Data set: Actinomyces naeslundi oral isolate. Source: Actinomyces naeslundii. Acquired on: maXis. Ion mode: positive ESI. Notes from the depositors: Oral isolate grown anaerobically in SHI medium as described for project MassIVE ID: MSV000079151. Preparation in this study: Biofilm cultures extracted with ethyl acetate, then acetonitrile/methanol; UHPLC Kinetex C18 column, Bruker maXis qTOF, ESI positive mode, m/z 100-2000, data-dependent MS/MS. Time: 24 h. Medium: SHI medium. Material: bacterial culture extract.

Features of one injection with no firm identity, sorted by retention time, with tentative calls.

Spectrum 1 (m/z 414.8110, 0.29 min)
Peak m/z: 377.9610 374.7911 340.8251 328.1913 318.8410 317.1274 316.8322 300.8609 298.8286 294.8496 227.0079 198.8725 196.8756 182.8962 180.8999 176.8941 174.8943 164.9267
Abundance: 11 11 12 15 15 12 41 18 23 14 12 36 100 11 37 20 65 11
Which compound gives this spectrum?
Reads as inorganic or metal-containing ion.

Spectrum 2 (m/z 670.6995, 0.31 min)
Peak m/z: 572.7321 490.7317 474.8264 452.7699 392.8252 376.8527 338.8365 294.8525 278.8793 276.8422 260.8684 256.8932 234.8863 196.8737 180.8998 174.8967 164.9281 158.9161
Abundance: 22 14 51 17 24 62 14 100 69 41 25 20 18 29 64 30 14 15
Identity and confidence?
Reads as inorganic or metal-containing ion.

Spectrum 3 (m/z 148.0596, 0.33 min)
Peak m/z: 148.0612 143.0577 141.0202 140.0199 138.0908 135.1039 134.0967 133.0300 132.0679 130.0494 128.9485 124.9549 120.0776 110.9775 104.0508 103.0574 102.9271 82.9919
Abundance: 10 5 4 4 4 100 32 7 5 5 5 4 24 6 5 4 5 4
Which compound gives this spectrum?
Tentative composition C5H10NO4+. Much of the strong signal is not assigned to this ion.

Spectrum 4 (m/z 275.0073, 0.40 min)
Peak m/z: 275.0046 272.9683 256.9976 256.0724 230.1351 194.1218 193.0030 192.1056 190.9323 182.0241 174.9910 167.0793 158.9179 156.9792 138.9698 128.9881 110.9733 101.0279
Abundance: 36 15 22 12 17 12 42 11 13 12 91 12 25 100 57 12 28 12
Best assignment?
Reads as metal adduct ion. This scan alone may not settle the call.

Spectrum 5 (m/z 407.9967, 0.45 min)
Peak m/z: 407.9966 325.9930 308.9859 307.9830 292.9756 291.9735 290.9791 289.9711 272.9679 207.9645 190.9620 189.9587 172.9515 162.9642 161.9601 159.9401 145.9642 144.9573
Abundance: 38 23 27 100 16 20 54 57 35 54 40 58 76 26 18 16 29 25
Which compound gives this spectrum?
Reads as inorganic or metal-containing ion.

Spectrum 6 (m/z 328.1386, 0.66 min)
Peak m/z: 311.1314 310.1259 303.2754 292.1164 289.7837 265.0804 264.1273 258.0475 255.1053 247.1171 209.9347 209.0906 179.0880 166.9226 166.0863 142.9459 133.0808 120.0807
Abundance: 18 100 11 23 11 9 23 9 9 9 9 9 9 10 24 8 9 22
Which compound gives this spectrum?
Tentative composition C15H22NO7+.
Fragment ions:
- m/z 120.0807 C8H10N+
- m/z 166.0863 C9H12NO2+
- m/z 247.1171 C11H19O6+
- m/z 292.1164 C15H18NO5+
- m/z 310.1259 C15H20NO6+

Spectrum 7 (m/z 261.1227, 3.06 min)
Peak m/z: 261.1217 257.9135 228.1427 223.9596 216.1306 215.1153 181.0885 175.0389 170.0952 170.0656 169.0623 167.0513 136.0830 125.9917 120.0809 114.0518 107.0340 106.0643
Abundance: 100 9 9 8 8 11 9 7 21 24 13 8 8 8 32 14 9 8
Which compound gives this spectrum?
Tentative composition C14H17N2O3+. This scan alone may not settle the call.

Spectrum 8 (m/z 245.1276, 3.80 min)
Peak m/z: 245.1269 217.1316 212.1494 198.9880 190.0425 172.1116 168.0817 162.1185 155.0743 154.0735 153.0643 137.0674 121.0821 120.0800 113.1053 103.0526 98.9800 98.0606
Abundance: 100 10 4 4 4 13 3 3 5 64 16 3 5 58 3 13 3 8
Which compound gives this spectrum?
[M+H]+ of C14H16N2O2; probably cyclo(L-Phe-D-Pro), O=C1NC(Cc2ccccc2)C(=O)N2CCCC12 or a near isomer.
Fragment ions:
- m/z 120.0800 C8H10N+
- m/z 153.0643 C7H9N2O2+
- m/z 154.0735 C7H10N2O2+•
- m/z 172.1116 C12H14N+
- m/z 217.1316 C13H17N2O+
- m/z 245.1269 C14H17N2O2+ (precursor)
Candidates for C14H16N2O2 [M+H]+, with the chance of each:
- cyclo(L-Phe-D-Pro), O=C1NC(Cc2ccccc2)C(=O)N2CCCC12: 0.80
- none of these: 0.20

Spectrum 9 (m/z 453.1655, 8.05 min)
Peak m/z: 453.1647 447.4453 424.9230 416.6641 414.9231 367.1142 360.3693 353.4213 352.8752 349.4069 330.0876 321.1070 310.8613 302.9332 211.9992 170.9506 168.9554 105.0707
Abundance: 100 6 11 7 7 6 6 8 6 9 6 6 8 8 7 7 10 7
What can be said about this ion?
Tentative composition C22H31KNaO6+. Another ion of the same compound would help confirm this.

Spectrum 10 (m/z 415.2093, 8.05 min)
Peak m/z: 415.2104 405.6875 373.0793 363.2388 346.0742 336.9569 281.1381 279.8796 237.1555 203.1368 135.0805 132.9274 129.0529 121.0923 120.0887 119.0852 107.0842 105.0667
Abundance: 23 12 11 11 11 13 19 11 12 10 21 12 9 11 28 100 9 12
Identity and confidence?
Tentative composition C22H32NaO6+.
Fragment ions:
- m/z 107.0842 C8H11+
- m/z 119.0852 C9H11+
- m/z 135.0805 C9H11O+
- m/z 281.1381 C15H21O5+
- m/z 415.2104 C22H32NaO6+ (precursor)
Candidates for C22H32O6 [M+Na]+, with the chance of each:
- CC(=O)OC1(C)C(OC(=O)C2(C)OC2C)CCC2(C)CC(=O)C(=C(C)C)CC21: 0.43
- none of these: 0.57

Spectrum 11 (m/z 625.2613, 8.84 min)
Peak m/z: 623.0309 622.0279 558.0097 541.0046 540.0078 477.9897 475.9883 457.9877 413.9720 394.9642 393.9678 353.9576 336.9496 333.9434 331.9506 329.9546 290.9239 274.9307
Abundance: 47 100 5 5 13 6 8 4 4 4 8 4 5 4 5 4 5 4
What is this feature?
Tentative composition C36H37N2O8+. Much of the strong signal is not assigned to this ion.

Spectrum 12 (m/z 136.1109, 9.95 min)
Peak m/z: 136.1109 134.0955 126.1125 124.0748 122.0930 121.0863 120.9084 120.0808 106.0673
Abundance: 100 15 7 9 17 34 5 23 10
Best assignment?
Composition C9H14N+; not identified further.

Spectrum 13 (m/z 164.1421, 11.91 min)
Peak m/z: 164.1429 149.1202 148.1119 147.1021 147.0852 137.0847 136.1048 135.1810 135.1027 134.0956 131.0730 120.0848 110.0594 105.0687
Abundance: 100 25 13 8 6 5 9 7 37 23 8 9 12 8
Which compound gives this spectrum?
C11H18N+; most likely C11H17N as [M+H]+. No structure assigned.

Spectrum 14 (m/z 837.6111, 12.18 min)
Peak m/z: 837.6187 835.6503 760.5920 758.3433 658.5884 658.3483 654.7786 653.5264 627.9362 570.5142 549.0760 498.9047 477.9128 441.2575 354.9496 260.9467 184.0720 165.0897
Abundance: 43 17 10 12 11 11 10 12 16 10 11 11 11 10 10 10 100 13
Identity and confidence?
C47H86N2O8P+; most likely C47H82NO8P as [M+NH4]+. No structure assigned.
Fragment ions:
- m/z 165.0897 C10H13O2+
- m/z 184.0720 C5H15NO4P+

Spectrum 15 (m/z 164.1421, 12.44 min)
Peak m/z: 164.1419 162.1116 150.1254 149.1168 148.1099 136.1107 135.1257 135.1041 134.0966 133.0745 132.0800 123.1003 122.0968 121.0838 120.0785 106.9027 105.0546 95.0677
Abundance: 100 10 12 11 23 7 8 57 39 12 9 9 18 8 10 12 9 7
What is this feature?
C11H18N+; most likely C11H17N as [M+H]+. No structure assigned.

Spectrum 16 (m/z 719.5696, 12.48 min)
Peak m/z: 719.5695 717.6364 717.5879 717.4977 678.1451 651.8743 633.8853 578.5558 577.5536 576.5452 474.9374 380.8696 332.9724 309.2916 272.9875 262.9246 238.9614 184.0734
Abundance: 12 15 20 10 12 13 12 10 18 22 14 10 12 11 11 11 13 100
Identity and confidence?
Tentative composition C39H80N2O7P+.

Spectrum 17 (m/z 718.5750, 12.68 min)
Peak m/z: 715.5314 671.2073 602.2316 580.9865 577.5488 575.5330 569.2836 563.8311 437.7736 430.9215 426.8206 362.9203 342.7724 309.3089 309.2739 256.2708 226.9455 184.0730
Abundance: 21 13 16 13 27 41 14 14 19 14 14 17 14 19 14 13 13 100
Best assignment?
Tentative composition C40H81NO7P+. Much of the strong signal is not assigned to this ion.

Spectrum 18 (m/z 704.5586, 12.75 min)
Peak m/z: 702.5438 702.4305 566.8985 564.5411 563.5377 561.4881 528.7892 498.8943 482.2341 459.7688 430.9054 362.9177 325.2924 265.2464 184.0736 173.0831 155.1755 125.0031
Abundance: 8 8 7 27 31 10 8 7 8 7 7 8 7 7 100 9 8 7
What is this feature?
Tentative composition C39H79NO7P+.

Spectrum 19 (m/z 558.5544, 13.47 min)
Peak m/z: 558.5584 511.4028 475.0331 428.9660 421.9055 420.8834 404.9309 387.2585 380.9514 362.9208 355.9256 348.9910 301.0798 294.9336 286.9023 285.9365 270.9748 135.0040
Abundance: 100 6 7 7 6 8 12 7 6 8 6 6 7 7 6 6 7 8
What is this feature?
Reads as inorganic or metal-containing ion.

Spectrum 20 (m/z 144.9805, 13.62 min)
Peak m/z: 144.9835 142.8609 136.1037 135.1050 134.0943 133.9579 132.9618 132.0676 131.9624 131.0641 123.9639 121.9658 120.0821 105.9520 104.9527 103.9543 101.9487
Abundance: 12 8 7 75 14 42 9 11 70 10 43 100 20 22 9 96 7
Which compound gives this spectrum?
Reads as inorganic or metal-containing ion.

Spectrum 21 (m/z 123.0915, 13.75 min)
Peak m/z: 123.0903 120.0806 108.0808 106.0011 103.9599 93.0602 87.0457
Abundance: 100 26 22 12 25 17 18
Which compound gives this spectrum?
Tentative composition C7H11N2+. This scan alone may not settle the call.

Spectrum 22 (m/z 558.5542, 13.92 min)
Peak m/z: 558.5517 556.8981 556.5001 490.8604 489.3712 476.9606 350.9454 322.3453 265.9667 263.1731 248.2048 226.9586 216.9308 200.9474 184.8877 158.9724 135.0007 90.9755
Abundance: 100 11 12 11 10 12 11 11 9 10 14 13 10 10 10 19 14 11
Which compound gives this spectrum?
Reads as inorganic or metal-containing ion.

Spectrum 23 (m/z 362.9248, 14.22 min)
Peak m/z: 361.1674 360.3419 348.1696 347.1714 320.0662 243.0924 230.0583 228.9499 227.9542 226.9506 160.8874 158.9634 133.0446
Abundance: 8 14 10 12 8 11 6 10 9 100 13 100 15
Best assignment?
Reads as inorganic or metal-containing ion.

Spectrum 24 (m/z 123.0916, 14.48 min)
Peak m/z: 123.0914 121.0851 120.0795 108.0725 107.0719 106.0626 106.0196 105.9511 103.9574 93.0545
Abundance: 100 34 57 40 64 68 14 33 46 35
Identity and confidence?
C7H11N2+; most likely C7H10N2 as [M+H]+. No structure assigned.
